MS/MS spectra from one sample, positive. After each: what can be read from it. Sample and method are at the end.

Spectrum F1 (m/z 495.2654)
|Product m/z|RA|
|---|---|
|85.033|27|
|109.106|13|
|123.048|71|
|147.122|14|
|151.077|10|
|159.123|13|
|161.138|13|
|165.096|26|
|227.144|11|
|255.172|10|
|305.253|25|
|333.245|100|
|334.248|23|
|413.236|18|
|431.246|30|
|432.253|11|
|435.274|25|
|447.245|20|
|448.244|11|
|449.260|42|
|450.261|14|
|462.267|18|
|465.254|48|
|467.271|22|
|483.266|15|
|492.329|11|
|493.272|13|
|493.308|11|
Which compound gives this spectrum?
Precursor loses CO to 467.271, CH2O to 465.254, CH2O2 to 449.260. Observed at 5.7 min.

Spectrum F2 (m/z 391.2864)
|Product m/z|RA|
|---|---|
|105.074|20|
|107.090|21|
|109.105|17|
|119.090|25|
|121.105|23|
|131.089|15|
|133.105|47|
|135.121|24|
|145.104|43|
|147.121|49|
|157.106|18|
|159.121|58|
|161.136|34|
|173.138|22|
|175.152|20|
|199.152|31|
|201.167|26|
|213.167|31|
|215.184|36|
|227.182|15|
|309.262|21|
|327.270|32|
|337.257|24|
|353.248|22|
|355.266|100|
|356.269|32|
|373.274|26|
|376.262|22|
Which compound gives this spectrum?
Ion formula C24H39O4+; adduct and structure open. This scan alone may not settle the call. Much of the strong signal is not assigned to this ion. Observed at 5.7 min.

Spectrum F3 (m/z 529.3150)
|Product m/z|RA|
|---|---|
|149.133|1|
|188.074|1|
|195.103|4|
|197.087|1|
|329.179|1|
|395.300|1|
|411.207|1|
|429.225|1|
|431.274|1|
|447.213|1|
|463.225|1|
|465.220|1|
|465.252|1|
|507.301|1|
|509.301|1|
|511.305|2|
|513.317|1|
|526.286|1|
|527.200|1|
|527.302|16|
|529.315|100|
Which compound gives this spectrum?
Tentative composition C29H46NaO7+. This scan alone may not settle the call. Observed at 5.7 min.

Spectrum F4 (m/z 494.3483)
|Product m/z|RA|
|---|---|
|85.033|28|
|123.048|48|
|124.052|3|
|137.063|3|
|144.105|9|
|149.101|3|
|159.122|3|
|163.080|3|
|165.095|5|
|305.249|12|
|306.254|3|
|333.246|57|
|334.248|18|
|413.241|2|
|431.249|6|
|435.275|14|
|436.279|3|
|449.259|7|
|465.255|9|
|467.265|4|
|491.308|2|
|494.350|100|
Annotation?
Tentative composition C28H48NO6+. This scan alone may not settle the call. Observed at 5.7 min.

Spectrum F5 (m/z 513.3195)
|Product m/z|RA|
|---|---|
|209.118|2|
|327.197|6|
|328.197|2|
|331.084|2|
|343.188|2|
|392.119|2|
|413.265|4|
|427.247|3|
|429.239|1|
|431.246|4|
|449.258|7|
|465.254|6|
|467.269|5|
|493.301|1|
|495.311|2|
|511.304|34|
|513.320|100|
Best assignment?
Tentative composition C29H46NaO6+. This scan alone may not settle the call. Observed at 5.7 min.

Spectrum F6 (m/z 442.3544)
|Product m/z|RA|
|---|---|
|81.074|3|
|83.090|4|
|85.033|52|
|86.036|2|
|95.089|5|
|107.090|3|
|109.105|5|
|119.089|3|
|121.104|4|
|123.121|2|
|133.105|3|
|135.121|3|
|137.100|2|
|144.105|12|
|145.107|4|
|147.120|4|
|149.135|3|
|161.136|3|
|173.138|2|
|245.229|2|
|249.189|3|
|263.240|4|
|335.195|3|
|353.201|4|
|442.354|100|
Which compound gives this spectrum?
Tentative composition C25H48NO5+. This scan alone may not settle the call. Observed at 5.7 min.

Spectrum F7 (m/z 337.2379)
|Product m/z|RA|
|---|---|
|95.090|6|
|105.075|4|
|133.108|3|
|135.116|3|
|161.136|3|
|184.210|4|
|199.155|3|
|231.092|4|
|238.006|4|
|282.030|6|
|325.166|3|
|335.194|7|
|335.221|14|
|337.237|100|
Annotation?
Tentative composition C20H33O4+. This scan alone may not settle the call. Observed at 5.7 min.

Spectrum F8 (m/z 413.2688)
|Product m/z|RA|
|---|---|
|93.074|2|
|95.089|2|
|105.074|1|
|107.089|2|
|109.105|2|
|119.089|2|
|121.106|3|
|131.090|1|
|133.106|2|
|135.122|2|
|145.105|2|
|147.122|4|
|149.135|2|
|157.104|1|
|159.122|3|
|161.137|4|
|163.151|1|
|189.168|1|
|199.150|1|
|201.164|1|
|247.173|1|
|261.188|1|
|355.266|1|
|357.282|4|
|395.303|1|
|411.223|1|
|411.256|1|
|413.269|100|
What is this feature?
Ion formula C24H38NaO4+; adduct and structure open. This scan alone may not settle the call. Observed at 5.8 min.

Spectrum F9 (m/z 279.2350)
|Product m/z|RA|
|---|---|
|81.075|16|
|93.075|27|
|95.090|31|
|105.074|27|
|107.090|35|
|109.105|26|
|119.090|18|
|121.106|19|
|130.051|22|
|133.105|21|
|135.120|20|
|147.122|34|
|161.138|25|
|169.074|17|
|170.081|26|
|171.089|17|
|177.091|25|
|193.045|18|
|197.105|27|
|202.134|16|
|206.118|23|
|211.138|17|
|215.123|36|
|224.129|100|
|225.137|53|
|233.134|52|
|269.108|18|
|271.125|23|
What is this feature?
Not annotated. Observed at 5.8 min.

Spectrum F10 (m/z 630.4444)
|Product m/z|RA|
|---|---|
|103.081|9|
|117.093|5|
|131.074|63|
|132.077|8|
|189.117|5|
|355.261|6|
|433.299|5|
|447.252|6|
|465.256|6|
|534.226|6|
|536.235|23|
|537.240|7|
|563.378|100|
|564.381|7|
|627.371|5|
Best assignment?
Ion formula C30H64NO12+; adduct and structure open. This scan alone may not settle the call. Observed at 5.8 min.

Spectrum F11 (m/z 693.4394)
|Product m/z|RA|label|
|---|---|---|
|621.419|13|C30H62NaO11+ (C3H4O2 lost)|
|622.424|4||
|623.429|1||
|693.440|100|C33H66NaO13+ precursor|
What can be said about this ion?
Tentative composition C33H66NaO13+. Another ion of the same compound would help confirm this. (p = 0.65). Observed at 6.0 min.

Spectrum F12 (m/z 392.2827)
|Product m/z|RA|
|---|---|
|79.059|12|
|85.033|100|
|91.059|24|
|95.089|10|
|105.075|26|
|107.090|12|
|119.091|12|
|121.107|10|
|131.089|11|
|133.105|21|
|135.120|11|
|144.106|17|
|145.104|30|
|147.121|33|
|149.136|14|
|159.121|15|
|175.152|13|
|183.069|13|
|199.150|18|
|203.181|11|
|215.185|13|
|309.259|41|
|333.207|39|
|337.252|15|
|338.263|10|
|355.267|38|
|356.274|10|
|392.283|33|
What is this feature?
Tentative composition C23H38NO4+. Much of the strong signal is not assigned to this ion. Observed at 6.0 min.

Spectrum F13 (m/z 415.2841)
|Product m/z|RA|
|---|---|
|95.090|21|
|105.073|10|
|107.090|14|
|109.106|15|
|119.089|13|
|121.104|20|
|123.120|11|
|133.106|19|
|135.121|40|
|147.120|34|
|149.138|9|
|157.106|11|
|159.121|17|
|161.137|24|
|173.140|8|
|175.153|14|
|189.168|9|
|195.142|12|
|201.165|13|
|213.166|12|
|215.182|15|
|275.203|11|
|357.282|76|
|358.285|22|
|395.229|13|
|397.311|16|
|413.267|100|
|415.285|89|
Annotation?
Ion formula C24H40NaO4+; adduct and structure open. This scan alone may not settle the call. Observed at 6.2 min.

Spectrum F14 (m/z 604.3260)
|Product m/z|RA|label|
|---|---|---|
|214.051|100|C12H8NO3+|
|215.055|14||
|355.262|6|C22H36NaO2+|
|357.278|9|C22H38NaO2+|
|413.268|38|C24H38NaO4+|
|414.271|12||
|449.265|5||
|604.326|94|C34H47NNaO7+ precursor|
What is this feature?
Tentative composition C34H47NNaO7+. (p = 0.64). Observed at 6.3 min.
Ranked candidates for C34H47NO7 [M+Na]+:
  23% CC(CCC(=O)O)C1CCC2C3C(O)CC4CC(OC(=O)CC5C(=O)Nc6ccccc65)CCC4(C)C3CC(O)C12C (in silico)
  77% not listed

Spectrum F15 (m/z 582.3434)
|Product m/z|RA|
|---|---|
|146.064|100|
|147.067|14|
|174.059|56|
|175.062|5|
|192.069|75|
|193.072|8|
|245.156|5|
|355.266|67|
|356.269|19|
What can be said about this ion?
Ion formula C34H48NO7+; adduct and structure open. This scan alone may not settle the call. Much of the strong signal is not assigned to this ion. Observed at 6.3 min.

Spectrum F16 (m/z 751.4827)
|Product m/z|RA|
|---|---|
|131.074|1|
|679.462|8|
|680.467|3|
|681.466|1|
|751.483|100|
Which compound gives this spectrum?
Tentative composition C36H72NaO14+. Another ion of the same compound would help confirm this. (p = 0.63). Observed at 6.3 min.

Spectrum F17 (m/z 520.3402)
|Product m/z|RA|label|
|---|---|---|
|125.004|5||
|184.077|100|C12H10NO+|
|185.080|5||
|449.259|11||
|467.268|6||
|483.306|9||
|517.352|10||
|518.357|5||
Best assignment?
Likely formula C26H50NO7P ([M+H]+, ion C26H51NO7P+). This scan alone may not settle the call. (p = 0.79). Observed at 6.3 min.

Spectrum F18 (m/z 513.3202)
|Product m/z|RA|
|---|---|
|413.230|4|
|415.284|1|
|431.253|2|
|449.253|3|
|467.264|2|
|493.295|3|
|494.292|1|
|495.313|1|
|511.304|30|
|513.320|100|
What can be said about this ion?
Tentative formulas, best first: C26H45N2O8+ 0.59. If right, neutral C26H44N2O8, [M+H]+. If C26H45N2O8+: peaks explained: 467.264 C25H39O8+, 449.253 C25H37O7+, 415.284 C21H39N2O6+, 413.230 C20H33N2O7+. Observed at 6.3 min.

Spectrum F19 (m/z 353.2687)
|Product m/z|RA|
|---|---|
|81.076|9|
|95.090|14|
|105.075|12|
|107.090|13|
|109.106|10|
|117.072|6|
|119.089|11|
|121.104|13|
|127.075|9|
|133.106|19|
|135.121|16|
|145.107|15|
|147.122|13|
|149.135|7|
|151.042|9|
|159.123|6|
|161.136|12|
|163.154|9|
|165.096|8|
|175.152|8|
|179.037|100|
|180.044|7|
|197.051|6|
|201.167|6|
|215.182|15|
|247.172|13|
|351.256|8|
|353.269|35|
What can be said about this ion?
Tentative composition C21H37O4+. This scan alone may not settle the call. Much of the strong signal is not assigned to this ion. Observed at 6.4 min.

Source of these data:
Sample origin: Mus musculus
Acquired on: impact
Study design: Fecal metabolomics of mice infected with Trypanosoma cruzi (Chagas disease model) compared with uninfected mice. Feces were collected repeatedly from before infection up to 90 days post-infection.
Infection phase: post
Treatment: Trypanosoma cruzi infection (CL+Luc)
Material: feces
Method: LC-MS C18 positive ESI, maXis Impact
Health: Chagas disease (infected)
Extract: 50% methanol
Latitude and longitude as deposited: 32.84 N, 117.26 W
Time: day 14 post-infection
Keywords: Chagas, fecal, Trypanosoma cruzi
